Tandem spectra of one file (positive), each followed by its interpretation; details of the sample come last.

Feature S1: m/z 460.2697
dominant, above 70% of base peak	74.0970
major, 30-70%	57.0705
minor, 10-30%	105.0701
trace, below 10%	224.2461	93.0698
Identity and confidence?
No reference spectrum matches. No formula scored well. Small ions: 105.0701 C8H9+, 93.0698 C7H9+, 74.0970 C4H12N+. It comes off at 498 s.

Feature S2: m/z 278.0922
dominant, above 70% of base peak	278.0924 [C16H12N3O2+ (precursor)]
minor, 10-30%	235.0866 [C15H11N2O+ loss of HNCO]	216.9370
trace, below 10%	233.0706 [C15H9N2O+ loss of CH3NO]	251.0816 [C15H11N2O2+ loss of HCN]	55.9350	207.0909	201.9228	183.9126	106.1090	73.9065	205.0775	96.9069	98.0435	60.0517	56.8891
Best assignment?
Tentative composition C16H12N3O2+. It comes off at 320 s.

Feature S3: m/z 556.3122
dominant, above 70% of base peak	88.0762 [C4H10NO+]
minor, 10-30%	87.0446 [C4H7O2+]	116.0710 [C5H10NO2+]	98.0970 [C6H12N+]	59.0500 [C3H7O+]	58.0657 [C3H8N+]	114.0914 [C6H12NO+]	100.0759 [C5H10NO+]	73.0529
trace, below 10%	174.1126 [C8H16NO3+]	84.0814 [C5H10N+]	115.0985	68.9869	398.2758 [C18H40NO8+]	55.9488
Annotation?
Ion C28H46NO10+, likely [M+H]+ of C28H45NO10; structure open. Likely class: Organooxygen compounds. It comes off at 251 s.
Candidates for C28H45NO10 [M+H]+, with the chance of each: COC1C(O)CC(=O)OC(C)CC=CC=CC(=O)C(C)CC(CC=O)C1OC1OC(C)C(O)C(N(C)C)C1O (in silico): 0.09; COC1C(O)CC(=O)OC(C)CC(=O)C=CC=CC(C)CC(CC=O)C1OC1OC(C)C(O)C(N(C)C)C1O: 0.04; none of these: 0.87

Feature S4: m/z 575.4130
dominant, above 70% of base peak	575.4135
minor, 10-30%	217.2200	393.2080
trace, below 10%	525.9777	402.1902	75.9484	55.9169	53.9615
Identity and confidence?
Ion formula C29H60NaO9+; adduct and structure open. This ion alone may not settle the call. It comes off at 637 s.

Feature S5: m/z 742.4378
dominant, above 70% of base peak	109.0652 [C7H9O+]
minor, 10-30%	83.0500 [C5H7O+]	71.0497 [C4H7O+]	221.0658 [C8H13O7+]	88.0763 [C4H10NO+]	81.0706 [C6H9+]
trace, below 10%	174.1137 [C8H16NO3+]	195.8132	116.0710 [C5H10NO2+]	221.0880	478.7285	357.2433 [C23H33O3+]	641.8951	450.3259	704.5599	327.0072	303.3323	171.1970
Best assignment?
Ion C38H64NO13+, likely [M+H]+ of C38H63NO13; structure open. Likely class: Organooxygen compounds. It comes off at 366 s.
Candidates for C38H63NO13 [M+H]+, with the chance of each: CCCC(=O)OC1C(C)OC(OC2C(C)OC(OC3C(CC=O)CC(C)CC=CC=CCC(C)OC(=O)CC(O)C3O)C(O)C2N(C)C)CC1(C)O (in silico): 0.13; none of these: 0.87

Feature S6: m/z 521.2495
dominant, above 70% of base peak	136.0394 [C7H6NO2+]
minor, 10-30%	109.1014 [C8H13+]	164.0343 [C8H6NO3+]
trace, below 10%	154.0499 [C7H8NO3+]	219.0762 [C11H11N2O3+]	217.1157	155.1067 [C9H15O2+]	67.0549 [C5H7+]	69.0704 [C5H9+]	146.0238
Annotation?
[M+H]+ of C26H36N2O9; best candidate, uncertain: Antimycin A3, CCCCC1C(=O)OC(C)C(NC(=O)c2cccc(NC=O)c2O)C(=O)OC(C)C1OC(=O)CC(C)C. Likely class: Benzene and substituted derivatives. It comes off at 576 s.
Candidates for C26H36N2O9 [M+H]+, with the chance of each: Antimycin A3, CCCCC1C(=O)OC(C)C(NC(=O)c2cccc(NC=O)c2O)C(=O)OC(C)C1OC(=O)CC(C)C: 0.62; Antimycin A3a 2'R-epimer, CCCCC1C(=O)OC(C)C(NC(=O)c2cccc(NC=O)c2O)C(=O)OC(C)C1OC(=O)C(C)CC: 0.09; CCCCC1C(=O)OC(C)C(NC(=O)c2cccc(NC=O)c2O)C(=O)OC(C)C1C(=O)OCC(C)C: 0.04; CCCCC1C(=O)OC(C)C(NC(=O)c2ccc(NC=O)c(O)c2)C(=O)OC(C)C1OC(=O)C(C)(C)C: 0.03; none of these: 0.22

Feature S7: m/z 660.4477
dominant, above 70% of base peak	74.0971 [C4H12N+]
major, 30-70%	57.0706 [C4H9+]
trace, below 10%	303.3132	303.3455	171.1780	112.1150
Which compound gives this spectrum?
Tentative composition C38H62NO8+. This scan alone may not settle the call. It comes off at 673 s.

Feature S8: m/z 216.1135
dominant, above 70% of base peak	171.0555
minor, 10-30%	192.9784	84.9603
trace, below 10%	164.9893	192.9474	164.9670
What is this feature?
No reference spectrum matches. Formula candidates: C12H14N3O+ 0.09. Precursor loses C2H7N to 171.0555. It comes off at 31 s.

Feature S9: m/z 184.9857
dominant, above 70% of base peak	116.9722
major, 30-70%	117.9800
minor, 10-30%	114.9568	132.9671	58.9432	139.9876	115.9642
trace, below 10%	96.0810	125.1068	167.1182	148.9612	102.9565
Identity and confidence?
Reads as inorganic or metal-containing ion. It comes off at 678 s.

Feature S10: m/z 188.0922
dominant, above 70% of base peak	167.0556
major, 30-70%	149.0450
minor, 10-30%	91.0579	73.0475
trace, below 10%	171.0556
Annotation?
Reads as siloxane background ion. It comes off at 618 s.

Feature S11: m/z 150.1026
dominant, above 70% of base peak	67.0297 [C3H3N2+ loss of C5H9N]
major, 30-70%	68.0331	109.0764 [C6H9N2+ loss of C2H3N]	150.1026 [C8H12N3+ (precursor)]
minor, 10-30%	68.0501 [C4H6N+ loss of C4H6N2]	68.0269	96.0449
trace, below 10%	81.0452 [C4H5N2+ loss of C4H7N]	91.0578
Annotation?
Ion formula C8H12N3+; adduct and structure open. This scan alone may not settle the call. It comes off at 884 s.

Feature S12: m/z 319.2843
dominant, above 70% of base peak	57.0706 [C4H9+]	89.0602
major, 30-70%	71.0862 [C5H11+]
minor, 10-30%	85.1017 [C6H13+]
trace, below 10%	81.0703 [C6H9+]	74.0437	95.0863 [C7H11+]	100.1202	259.7632	68.0876
Best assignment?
Likely Triethylene Glycol Monododecyl Ether, CCCCCCCCCCCCOCCOCCOCCO or a close isomer (C18H38O4, [M+H]+). Likely class: Organooxygen compounds. It comes off at 633 s.
Candidates for C18H38O4 [M+H]+, with the chance of each: Triethylene Glycol Monododecyl Ether, CCCCCCCCCCCCOCCOCCOCCO: 0.74; none of these: 0.26

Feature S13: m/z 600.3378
dominant, above 70% of base peak	88.0763 [C4H10NO+]
minor, 10-30%	87.0446 [C4H7O2+]	116.0711 [C5H10NO2+]	58.0659 [C3H8N+]	98.0968 [C6H12N+]	73.0529	115.0995	114.0915 [C6H12NO+]	59.0498 [C3H7O+]	222.9201
trace, below 10%	100.0761 [C5H10NO+]	174.1128 [C8H16NO3+]	216.0628	72.9636	333.0127
Which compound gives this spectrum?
Ion C30H50NO11+, likely [M+H]+ of C30H49NO11; structure open. Likely class: Organooxygen compounds. It comes off at 248 s.

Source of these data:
MS platform: Q Exactive HF
Preparation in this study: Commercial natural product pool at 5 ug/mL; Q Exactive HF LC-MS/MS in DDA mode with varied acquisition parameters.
Dose: 5 ug/mL
Material: commercial natural products pool
Method: DDA, NCE 50
Title: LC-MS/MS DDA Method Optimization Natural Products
Tags: Natural compounds, Parameters, DDA
